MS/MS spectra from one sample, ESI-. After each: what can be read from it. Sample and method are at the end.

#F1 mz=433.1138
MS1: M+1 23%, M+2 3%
63.0240=34  65.0033=217(C4HO-)  69.0346=54(C4H5O-)  79.0191=60(C5H3O-)  81.0347=67(C5H5O-)  83.0140=107(C4H3O2-)  93.0346=143(C6H5O-)  95.0139=46(C5H3O2-)  97.0295=150(C5H5O2-)  107.0140=98  109.0297=29  117.0348=69(C8H5O-)  119.0503=857(C8H7O-)  121.0295=93(C7H5O2-)  123.0090=47  125.0245=178(C6H5O3-)  135.0091=49  136.0168=31  137.0246=50(C7H5O3-)  143.0506=54(C10H7O-)  145.0298=53(C9H5O2-)  149.0244=56(C8H5O3-)  151.0038=114  161.0613=33  163.0041=69  164.0119=33  165.0196=111(C8H5O4-)  177.0201=29  185.0609=30  187.0405=45(C11H7O3-)  193.0144=192(C9H5O5-)  205.0146=29  223.0255=32  271.0620=102(C15H11O5-)  313.0722=999(C17H13O6-)  343.0824=326(C18H15O7- (C3H6O3 lost))
What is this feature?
[M-H]- of C21H22O10; probably 8-C-Glucosylnaringenin, O=C1CC(c2ccc(O)cc2)Oc2c1c(O)cc(O)c2C1OC(CO)C(O)C(O)C1O or a near isomer. Class: Flavonoids. Eluted at 5.2 min. CE 60.
Chance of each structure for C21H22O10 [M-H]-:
- Hemiphloin, O=C1CC(c2ccc(O)cc2)Oc2cc(O)c(C3OC(CO)C(O)C(O)C3O)c(O)c21: 17%
- 8-C-Glucosylnaringenin, O=C1CC(c2ccc(O)cc2)Oc2c1c(O)cc(O)c2C1OC(CO)C(O)C(O)C1O: 13%
- other: 70%

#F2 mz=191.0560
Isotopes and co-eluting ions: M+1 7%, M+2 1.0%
53.9525=5  57.0345=14  58.9588=21  59.0139=96(C2H3O2- acetate or sugar cross-ring ion)  65.0396=6  67.0188=22(C4H3O-)  69.0345=26(C4H5O-)  71.0139=48(C3H3O2-)  73.0294=25(C3H5O2-)  81.0345=39(C5H5O-)  83.0136=7  83.0504=28(C5H7O-)  85.0296=447(C4H5O2-)  87.0089=78(C3H3O3-)  87.9256=7  93.0346=166(C6H5O- (CH6O5 lost))  99.0451=11  102.9489=37  104.0269=124  108.0215=18  109.0296=41(C6H5O2- (CH6O4 lost))  111.0089=15  111.0451=25(C6H7O2- (CH4O4 lost))  120.0220=31  127.0400=54(C6H7O3- (CH2O2 + H2O lost))  146.9388=7  148.0167=73  171.0306=12  173.0454=20(C7H9O5- (H2O lost))  176.0116=193  191.0563=999(precursor)
Which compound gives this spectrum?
[M-H]- of C7H12O6, probably Quinic acid, O=C(O)C1(O)CC(O)C(O)C(O)C1. Class: Organooxygen compounds. Eluted at 5.2 min. CE 60.
Chance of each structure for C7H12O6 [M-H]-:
- Quinic acid, O=C(O)C1(O)CC(O)C(O)C(O)C1: 77%
- 1,2,4,5-tetrahydroxycyclohexane-1-carboxylic acid, O=C(O)C1(O)CC(O)C(O)CC1O: 3%
- other: 20%

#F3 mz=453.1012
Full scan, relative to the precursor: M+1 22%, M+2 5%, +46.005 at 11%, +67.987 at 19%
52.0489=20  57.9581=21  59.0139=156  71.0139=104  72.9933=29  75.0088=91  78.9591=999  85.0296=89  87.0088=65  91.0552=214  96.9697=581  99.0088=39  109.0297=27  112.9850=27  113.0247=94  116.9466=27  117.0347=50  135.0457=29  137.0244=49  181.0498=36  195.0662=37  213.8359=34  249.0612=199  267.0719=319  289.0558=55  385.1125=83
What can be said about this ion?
Tentative composition C18H22NaO12-. This ion alone may not settle the call. Some main peaks are unassigned, so the spectrum may be mixed. Eluted at 5.3 min. CE 60.

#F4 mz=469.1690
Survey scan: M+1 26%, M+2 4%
68.9958=999(CH2NaO2-)  112.9857=424(C2H2NaO4-)
What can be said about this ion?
Tentative composition C20H30NaO11-. This ion alone may not settle the call. Eluted at 5.3 min. CE 60.

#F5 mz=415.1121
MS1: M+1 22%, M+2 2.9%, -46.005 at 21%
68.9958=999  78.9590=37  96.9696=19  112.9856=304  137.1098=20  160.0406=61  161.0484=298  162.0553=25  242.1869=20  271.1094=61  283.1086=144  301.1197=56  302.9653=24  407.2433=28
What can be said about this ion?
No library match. Formula candidates: C18H18F3N2O6- (78% of fragment height). Eluted at 5.3 min. CE 60.

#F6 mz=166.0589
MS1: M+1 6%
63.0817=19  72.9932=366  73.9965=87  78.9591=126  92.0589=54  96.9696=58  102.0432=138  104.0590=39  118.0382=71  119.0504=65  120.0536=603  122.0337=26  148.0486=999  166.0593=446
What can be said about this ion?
Ion formula C9H9O3-; adduct and structure open. What was isolated is the M+1 isotope of that ion. Eluted at 5.3 min. CE 60.

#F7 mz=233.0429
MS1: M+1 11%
68.9957=65(CH2NaO2-)  72.9932=355(C2HO3-)  78.9591=999  91.0554=44(C7H7-)  96.9696=891  101.0397=79(C8H5-)  103.0556=31  110.0613=53  117.0348=44(C8H5O-)  119.0503=471(C8H7O-)  120.9553=24  147.0453=722(C9H7O2- (CH3NaO3 lost))  164.9574=84  165.0557=873(C9H9O3- (CHNaO2 lost))
What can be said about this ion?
Ion formula C10H10NaO5-; adduct and structure open. This ion alone may not settle the call. Eluted at 5.3 min. CE 60.

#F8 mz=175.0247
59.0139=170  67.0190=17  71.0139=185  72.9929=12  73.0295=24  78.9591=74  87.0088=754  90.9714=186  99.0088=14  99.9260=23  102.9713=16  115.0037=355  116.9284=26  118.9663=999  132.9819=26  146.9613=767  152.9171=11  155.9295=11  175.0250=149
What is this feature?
Ion formula C6H7O6-; adduct and structure open. Some main peaks are unassigned, so the spectrum may be mixed. The spectrum may be mixed. Eluted at 5.4 min. CE 60.

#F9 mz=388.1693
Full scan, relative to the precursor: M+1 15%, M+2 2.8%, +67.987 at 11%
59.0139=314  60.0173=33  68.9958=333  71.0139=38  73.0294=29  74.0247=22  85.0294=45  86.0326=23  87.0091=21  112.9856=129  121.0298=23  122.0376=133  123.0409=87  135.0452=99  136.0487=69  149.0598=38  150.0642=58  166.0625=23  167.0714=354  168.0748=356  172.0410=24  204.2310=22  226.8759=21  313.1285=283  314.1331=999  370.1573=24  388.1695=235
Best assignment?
Ion formula C18H27O9-; adduct and structure open. What was isolated is the M+1 isotope of that ion. Eluted at 5.4 min. CE 60.

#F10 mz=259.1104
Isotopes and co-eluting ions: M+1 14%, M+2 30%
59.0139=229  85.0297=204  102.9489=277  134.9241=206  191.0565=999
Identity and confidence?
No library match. No formula scored well. Low-mass fragments fit 85.0297 C4H5O2-, 59.0139 C2H3O2-. Eluted at 5.4 min. CE 60.

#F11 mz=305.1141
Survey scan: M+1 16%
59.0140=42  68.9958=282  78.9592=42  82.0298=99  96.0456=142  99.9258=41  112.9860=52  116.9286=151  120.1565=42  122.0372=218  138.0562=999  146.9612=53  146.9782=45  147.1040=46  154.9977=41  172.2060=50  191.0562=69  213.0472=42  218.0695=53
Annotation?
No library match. Formula candidates: C15H17N2O5- (44% of fragment height). Top candidate: [M-H]- of C15H18N2O5. Under C15H17N2O5-: fragments: 138.0562 C7H8NO2-, 96.0456 C5H6NO-, 82.0298 C4H4NO-, 59.0140 C2H3O2-. Eluted at 5.5 min. CE 60.

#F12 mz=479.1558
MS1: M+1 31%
59.0139=64(C2H3O2-)  68.9958=211  79.0184=64(C5H3O-)  95.9968=63  101.0241=60(C4H5O3-)  107.0140=234  108.0219=61(C6H4O2-•)  123.0090=221  124.0167=423(C6H4O3-•)  125.0245=592(C6H5O3-)  136.9887=60  151.0033=121  154.8272=54  165.0923=300(C10H13O2-)  169.0143=431(C7H5O5-)  219.7487=74  220.8559=65  307.1033=79(C12H19O9-)  313.0573=363(C13H13O9-)  380.2137=70  442.1759=77  479.1569=999(precursor)
What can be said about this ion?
Tentative composition C23H27O11-. Eluted at 5.6 min. CE 60.

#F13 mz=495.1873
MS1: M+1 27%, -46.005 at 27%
59.0139=920(C2H3O2-)  71.0139=575(C3H3O2-)  73.0294=90(C3H5O2-)  78.9592=70  85.0296=225(C4H5O2-)  89.0245=414(C3H5O3-)  101.0246=247(C4H5O3-)  107.0504=64(C7H7O-)  113.0242=120(C5H5O3-)  119.0353=126(C4H7O4-)  121.0505=272(C4H9O4-)  124.0166=65  135.0455=467(C8H7O2-)  151.0397=76(C8H7O3-)  161.0459=225(C6H9O5-)  179.0563=113(C6H11O6-)  180.0790=145(C10H12O3-•)  183.1028=475(C10H15O3-)  195.0673=70(C10H11O4-)  208.0750=102(C11H12O4-•)  221.0819=71(C12H13O4-)  283.1039=923(C10H19O9-)  284.0675=130  285.0786=79  299.0941=151  311.0916=98  314.0787=320  327.0900=110  329.1008=85  330.1108=77  342.1100=132  344.1263=471(C19H20O6-•)  345.1343=999(C19H21O6-)  357.1352=386(C20H21O6-)  419.1720=211(C22H27O8- (C2H4O3 lost))  449.1798=68
Annotation?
Tentative composition C24H31O11-. Eluted at 5.6 min. CE 60.

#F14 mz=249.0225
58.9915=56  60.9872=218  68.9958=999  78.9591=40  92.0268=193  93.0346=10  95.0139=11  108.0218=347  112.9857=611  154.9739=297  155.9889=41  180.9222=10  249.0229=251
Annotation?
Ion formula C12H9O4S-; adduct and structure open. Some main peaks are unassigned, so the spectrum may be mixed. The spectrum may be mixed. Eluted at 5.6 min. CE 60.

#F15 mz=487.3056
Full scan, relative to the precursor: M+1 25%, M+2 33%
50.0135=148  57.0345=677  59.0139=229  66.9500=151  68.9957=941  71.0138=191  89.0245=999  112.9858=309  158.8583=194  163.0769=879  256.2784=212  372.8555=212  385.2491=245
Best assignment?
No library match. No formula scored well. Low-mass fragments fit 89.0245 C3H5O3-, 71.0138 C3H3O2-, 59.0139 C2H3O2-, 57.0345 C3H5O-. Eluted at 5.7 min. CE 60.

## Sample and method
Species: Quercus ilex
Instrument: Thermo Q Exactive Orbitrap
Material: leaf
Time: day 12
Method: negative mode
Treatment: combined stress (P. cinnamomi inoculation plus drought)
This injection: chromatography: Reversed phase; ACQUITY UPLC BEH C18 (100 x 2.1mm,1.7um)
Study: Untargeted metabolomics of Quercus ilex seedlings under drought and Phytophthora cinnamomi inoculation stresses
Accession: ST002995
